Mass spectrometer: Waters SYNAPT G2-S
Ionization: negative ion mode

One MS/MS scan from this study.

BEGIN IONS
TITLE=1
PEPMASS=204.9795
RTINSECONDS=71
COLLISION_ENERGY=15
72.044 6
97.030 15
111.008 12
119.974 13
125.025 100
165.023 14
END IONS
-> C6H5O6S-; most likely C6H6O6S as [M-H]-. No structure assigned. This scan alone may not settle the call. Confidence 0.87.
Chance of each structure for C6H6O6S [M-H]-: Pyrogallol-2-O-sulfate, O=S(=O)(O)Oc1c(O)cccc1O: 0.05; 4-hydroxycatechol sulfate, O=S(=O)(O)Oc1cc(O)ccc1O: 0.05; Pyrogallol-1-O-sulphate, O=S(=O)(O)Oc1cccc(O)c1O: 0.03; (3,4-dihydroxyphenyl) hydrogen sulfate, O=S(=O)(O)Oc1ccc(O)c(O)c1 (in silico): 0.03; not listed: 0.84
